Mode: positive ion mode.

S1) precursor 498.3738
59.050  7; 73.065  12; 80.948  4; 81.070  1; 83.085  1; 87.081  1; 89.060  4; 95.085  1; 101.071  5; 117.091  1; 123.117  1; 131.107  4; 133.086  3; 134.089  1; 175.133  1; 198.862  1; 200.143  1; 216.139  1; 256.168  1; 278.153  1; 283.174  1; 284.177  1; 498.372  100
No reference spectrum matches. No confident formula. Small ions: 131.107 C7H15O2+, 101.071 C4H9N2O+, 95.085 C7H11+, 89.060 C4H9O2+, 81.070 C6H9+, 73.065 C4H9O+, 59.050 C3H7O+. Often a marker: 89.060 (polyethylene glycol unit); isomers are possible. It comes off at 322 s.

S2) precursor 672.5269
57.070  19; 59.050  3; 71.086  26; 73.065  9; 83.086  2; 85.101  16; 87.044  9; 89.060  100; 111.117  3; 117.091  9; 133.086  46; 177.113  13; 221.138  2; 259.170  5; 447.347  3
[M+NH4]+ of C34H70O11; a weak lead is CCCCCCCCCCCCCCOCCOCCOCCOCCOCCOCCOCCOCCOCCOCCO or something close to it. Class: Organooxygen compounds. It comes off at 322 s.
Fragment ions: 57.070: C4H9+; 71.086: C5H11+; 73.065: C4H9O+; 85.101: C6H13+; 87.044: C4H7O2+; 89.060: C4H9O2+; 117.091: C6H13O2+; 133.086: C6H13O3+; 177.113: C8H17O4+; 259.170: C17H23O2+
Candidates for C34H70O11 [M+NH4]+, with the chance of each: CCCCCCCCCCCCCCOCCOCCOCCOCCOCCOCCOCCOCCOCCOCCO, p=60%; something else, p=40%

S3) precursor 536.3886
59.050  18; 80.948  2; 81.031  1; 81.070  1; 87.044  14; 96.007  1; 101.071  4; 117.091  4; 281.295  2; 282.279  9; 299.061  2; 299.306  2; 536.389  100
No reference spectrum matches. No confident formula. Small ions: 117.091 C6H13O2+, 101.071 C4H9N2O+, 87.044 C4H7O2+, 81.070 C6H9+, 59.050 C3H7O+. It comes off at 322 s.

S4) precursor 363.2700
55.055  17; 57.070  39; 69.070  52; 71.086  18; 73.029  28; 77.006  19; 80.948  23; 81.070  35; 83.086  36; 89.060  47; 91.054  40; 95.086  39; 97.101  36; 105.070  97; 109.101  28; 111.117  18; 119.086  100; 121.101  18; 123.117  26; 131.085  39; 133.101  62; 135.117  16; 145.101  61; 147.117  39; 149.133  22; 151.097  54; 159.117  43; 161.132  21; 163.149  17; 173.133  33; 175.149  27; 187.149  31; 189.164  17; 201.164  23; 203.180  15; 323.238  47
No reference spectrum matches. Ranked ion formulas (unconfirmed): C26H35O+ (score 0.13, explains 86%). Small ions: 173.133 C13H17+, 163.149 C12H19+, 161.132 C12H17+, 159.117 C12H15+, 149.133 C11H17+, 147.117 C11H15+, 145.101 C11H13+, 135.117 C10H15+, 133.101 C10H13+, 131.085 C10H11+, 123.117 C9H15+, 121.101 C9H13+, 119.086 C9H11+, 111.117 C8H15+, 109.101 C8H13+, 105.070 C8H9+, 97.101 C7H13+, 95.086 C7H11+, 91.054 C7H7+, 89.060 C4H9O2+, 83.086 C6H11+, 81.070 C6H9+, 73.029 C3H5O2+, 71.086 C5H11+, 69.070 C5H9+, 57.070 C4H9+, 55.055 C4H7+. Often a marker: 91.054 (benzyl or tropylium), 89.060 (polyethylene glycol unit); isomers are possible. It comes off at 323 s.

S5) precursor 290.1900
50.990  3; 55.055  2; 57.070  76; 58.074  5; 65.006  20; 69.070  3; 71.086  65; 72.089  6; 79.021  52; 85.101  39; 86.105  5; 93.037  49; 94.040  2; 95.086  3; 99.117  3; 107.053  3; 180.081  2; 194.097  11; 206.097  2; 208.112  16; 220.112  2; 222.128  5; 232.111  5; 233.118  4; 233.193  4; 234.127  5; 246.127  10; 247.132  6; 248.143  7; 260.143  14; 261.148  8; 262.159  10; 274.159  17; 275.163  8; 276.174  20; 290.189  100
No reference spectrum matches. Ranked ion formulas (unconfirmed): C13H28N3O2S+ (score 0.32, explains 85%). Mass differences fit C2H4 to 262.159. Small ions: 85.101 C6H13+, 71.086 C5H11+, 57.070 C4H9+. It comes off at 324 s.

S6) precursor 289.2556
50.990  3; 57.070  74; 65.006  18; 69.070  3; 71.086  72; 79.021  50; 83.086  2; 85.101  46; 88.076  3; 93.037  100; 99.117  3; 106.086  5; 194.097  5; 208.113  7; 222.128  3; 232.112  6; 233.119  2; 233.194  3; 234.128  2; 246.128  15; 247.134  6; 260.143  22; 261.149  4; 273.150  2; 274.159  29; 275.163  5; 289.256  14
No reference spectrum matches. Ranked ion formulas (unconfirmed): C17H37OS+ (score 0.08, explains 59%). Small ions: 85.101 C6H13+, 71.086 C5H11+, 57.070 C4H9+. It comes off at 325 s.

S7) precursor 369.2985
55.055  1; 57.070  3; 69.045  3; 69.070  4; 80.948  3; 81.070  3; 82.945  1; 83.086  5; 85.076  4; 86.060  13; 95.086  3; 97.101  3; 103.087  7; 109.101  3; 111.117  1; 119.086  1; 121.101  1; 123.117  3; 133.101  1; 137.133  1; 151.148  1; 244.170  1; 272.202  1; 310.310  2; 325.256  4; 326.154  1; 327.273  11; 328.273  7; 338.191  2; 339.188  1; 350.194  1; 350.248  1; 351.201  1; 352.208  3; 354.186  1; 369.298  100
Ion formula probably C22H41O4+. A better scan would help confirm this. It comes off at 325 s.

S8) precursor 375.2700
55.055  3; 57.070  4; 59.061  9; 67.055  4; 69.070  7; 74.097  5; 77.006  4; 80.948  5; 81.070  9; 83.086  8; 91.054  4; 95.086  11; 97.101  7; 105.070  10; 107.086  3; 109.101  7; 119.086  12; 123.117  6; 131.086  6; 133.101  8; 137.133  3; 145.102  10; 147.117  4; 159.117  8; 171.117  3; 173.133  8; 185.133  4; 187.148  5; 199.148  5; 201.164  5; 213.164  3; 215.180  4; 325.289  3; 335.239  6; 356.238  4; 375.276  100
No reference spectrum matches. No confident formula. Small ions: 173.133 C13H17+, 171.117 C13H15+, 159.117 C12H15+, 147.117 C11H15+, 145.102 C11H13+, 137.133 C10H17+, 133.101 C10H13+, 131.086 C10H11+, 123.117 C9H15+, 119.086 C9H11+, 109.101 C8H13+, 107.086 C8H11+, 105.070 C8H9+, 97.101 C7H13+, 95.086 C7H11+, 91.054 C7H7+, 83.086 C6H11+, 81.070 C6H9+, 74.097 C4H12N+, 69.070 C5H9+, 67.055 C5H7+, 59.061 C2H7N2+, 57.070 C4H9+, 55.055 C4H7+. Often a marker: 91.054 (benzyl or tropylium); isomers are possible. It comes off at 325 s.

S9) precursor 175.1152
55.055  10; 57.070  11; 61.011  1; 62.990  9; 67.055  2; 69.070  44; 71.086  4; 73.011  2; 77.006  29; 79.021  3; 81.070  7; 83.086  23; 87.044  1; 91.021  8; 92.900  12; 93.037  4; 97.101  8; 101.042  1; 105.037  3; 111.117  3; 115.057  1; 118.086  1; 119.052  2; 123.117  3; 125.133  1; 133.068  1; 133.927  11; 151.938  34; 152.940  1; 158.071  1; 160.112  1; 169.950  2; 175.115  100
Ion formula probably C9H19OS+. It comes off at 325 s.
Fragment ions: 55.055: C4H7+; 57.070: C4H9+; 62.990: CH3OS+; 67.055: C5H7+; 69.070: C5H9+; 71.086: C5H11+; 73.011: C3H5S+; 77.006: C2H5OS+ (C7H14 lost); 79.021: C2H7OS+ (C7H12 lost); 81.070: C6H9+ (C3H10OS lost); 83.086: C6H11+ (C3H8OS lost); 91.021: C3H7OS+ (C6H12 lost); 93.037: C3H9OS+ (C6H10 lost); 97.101: C7H13+ (C2H6OS lost); 105.037: C4H9OS+ (C5H10 lost); 111.117: C8H15+ (CH4OS lost); 119.052: C5H11OS+ (C4H8 lost); 123.117: C9H15+ (H4OS lost); 175.115: C9H19OS+ precursor
Candidates for C9H18OS [M+H]+, with the chance of each: CCCCCCCCC=S=O (in silico), p=13%; something else, p=87%

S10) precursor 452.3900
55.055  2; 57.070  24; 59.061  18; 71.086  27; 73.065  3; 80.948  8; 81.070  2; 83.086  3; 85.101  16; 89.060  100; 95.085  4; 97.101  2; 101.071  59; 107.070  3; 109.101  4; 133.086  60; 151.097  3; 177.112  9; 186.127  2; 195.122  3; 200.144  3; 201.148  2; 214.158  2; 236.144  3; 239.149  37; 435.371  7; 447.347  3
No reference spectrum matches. No confident formula. Small ions: 101.071 C4H9N2O+, 89.060 C4H9O2+, 85.101 C6H13+, 71.086 C5H11+, 59.061 C2H7N2+, 57.070 C4H9+. Often a marker: 89.060 (polyethylene glycol unit); isomers are possible. It comes off at 325 s.

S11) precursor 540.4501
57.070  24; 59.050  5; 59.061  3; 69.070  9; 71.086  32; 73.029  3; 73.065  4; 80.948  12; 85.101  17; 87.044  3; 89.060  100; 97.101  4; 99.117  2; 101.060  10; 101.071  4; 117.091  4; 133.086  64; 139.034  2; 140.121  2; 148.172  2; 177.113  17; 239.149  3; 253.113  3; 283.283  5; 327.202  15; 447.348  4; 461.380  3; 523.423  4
[M+NH4]+ of C28H58O8; a weak lead is CCCCCCCCCCCCCCOCCOCCOCCOCCOCCOCCOCCO or something close to it. Class: Organooxygen compounds. It comes off at 326 s.
Fragment ions: 57.070: C4H9+; 59.050: C3H7O+; 69.070: C5H9+; 71.086: C5H11+; 85.101: C6H13+; 101.060: C5H9O2+; 117.091: C6H13O2+; 327.202: C14H31O8+; 523.423: C28H59O8+ (NH3 lost)
Candidates for C28H58O8 [M+NH4]+, with the chance of each: CCCCCCCCCCCCCCOCCOCCOCCOCCOCCOCCOCCO, p=60%; something else, p=40%

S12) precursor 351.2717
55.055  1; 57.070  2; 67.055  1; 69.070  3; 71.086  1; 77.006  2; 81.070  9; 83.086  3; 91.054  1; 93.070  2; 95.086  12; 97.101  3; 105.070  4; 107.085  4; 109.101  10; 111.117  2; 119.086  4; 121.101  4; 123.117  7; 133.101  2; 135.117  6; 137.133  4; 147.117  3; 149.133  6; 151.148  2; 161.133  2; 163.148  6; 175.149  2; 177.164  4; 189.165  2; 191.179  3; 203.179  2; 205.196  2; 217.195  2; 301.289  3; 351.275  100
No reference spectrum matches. Ranked ion formulas (unconfirmed): C22H39OS+ (score 0.43, explains 100%). Small ions: 163.148 C12H19+, 161.133 C12H17+, 151.148 C11H19+, 149.133 C11H17+, 147.117 C11H15+, 137.133 C10H17+, 135.117 C10H15+, 133.101 C10H13+, 123.117 C9H15+, 121.101 C9H13+, 119.086 C9H11+, 111.117 C8H15+, 109.101 C8H13+, 107.085 C8H11+, 105.070 C8H9+, 97.101 C7H13+, 95.086 C7H11+, 93.070 C7H9+, 91.054 C7H7+, 83.086 C6H11+, 81.070 C6H9+, 71.086 C5H11+, 69.070 C5H9+, 67.055 C5H7+, 57.070 C4H9+, 55.055 C4H7+. It comes off at 326 s.

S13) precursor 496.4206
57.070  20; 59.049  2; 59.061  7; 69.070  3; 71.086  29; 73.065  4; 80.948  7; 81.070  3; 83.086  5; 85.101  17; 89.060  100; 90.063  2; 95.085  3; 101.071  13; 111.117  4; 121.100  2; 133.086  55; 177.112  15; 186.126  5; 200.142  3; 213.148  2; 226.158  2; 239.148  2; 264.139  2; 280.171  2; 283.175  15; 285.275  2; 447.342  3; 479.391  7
[M+NH4]+ of C26H54O7; a weak lead is 3,6,9,12,15,18-Hexaoxadotriacontan-1-ol, CCCCCCCCCCCCCCOCCOCCOCCOCCOCCOCCO or something close to it. Class: Organooxygen compounds. It comes off at 327 s.
Fragment ions: 57.070: C4H9+; 71.086: C5H11+; 83.086: C6H11+; 85.101: C6H13+; 283.175: C12H27O7+
Candidates for C26H54O7 [M+NH4]+, with the chance of each: 3,6,9,12,15,18-Hexaoxadotriacontan-1-ol, CCCCCCCCCCCCCCOCCOCCOCCOCCOCCOCCO, p=57%; something else, p=43%

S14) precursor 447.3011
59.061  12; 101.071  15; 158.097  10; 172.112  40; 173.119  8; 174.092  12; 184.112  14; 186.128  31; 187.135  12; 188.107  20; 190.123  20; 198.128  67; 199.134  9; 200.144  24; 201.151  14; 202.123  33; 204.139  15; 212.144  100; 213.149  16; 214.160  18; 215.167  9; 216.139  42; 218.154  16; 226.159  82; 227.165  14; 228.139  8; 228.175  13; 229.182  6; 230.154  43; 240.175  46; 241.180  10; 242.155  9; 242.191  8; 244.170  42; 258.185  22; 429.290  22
C29H39N2O2+; most likely C29H38N2O2 as [M+H]+. No structure assigned. It comes off at 327 s.
Fragment ions: 59.061: C2H7N2+; 101.071: C4H9N2O+; 158.097: C11H12N+; 172.112: C12H14N+; 174.092: C11H12NO+; 184.112: C13H14N+; 186.128: C13H16N+; 187.135: C13H17N+•; 188.107: C12H14NO+; 190.123: C12H16NO+; 198.128: C14H16N+; 200.144: C14H18N+; 201.151: C14H19N+•; 202.123: C13H16NO+; 204.139: C13H18NO+; 212.144: C15H18N+; 214.160: C15H20N+; 216.139: C14H18NO+; 218.154: C14H20NO+; 226.159: C16H20N+; 228.139: C15H18NO+; 228.175: C16H22N+; 230.154: C15H20NO+; 240.175: C17H22N+; 242.155: C16H20NO+; 242.191: C17H24N+; 244.170: C16H22NO+; 258.185: C17H24NO+; 429.290: C29H37N2O+ (H2O lost)

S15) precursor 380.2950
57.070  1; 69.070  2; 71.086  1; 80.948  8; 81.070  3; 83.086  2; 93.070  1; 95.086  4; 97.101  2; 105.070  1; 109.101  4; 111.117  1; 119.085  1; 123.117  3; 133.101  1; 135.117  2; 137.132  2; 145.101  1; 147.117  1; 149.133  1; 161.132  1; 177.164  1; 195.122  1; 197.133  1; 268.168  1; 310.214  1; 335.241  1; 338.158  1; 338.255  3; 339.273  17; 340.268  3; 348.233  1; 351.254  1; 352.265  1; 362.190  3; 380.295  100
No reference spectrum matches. No confident formula. Small ions: 149.133 C11H17+, 137.132 C10H17+, 135.117 C10H15+, 133.101 C10H13+, 123.117 C9H15+, 109.101 C8H13+, 105.070 C8H9+, 97.101 C7H13+, 95.086 C7H11+, 83.086 C6H11+, 81.070 C6H9+, 69.070 C5H9+, 57.070 C4H9+. It comes off at 327 s.

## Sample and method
Source given for the study: environmental samples
Acquired on: Q Exactive
Preparation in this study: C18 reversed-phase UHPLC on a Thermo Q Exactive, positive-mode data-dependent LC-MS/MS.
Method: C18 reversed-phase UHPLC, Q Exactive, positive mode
Data set: EMP 500 Metabolomics
Tags: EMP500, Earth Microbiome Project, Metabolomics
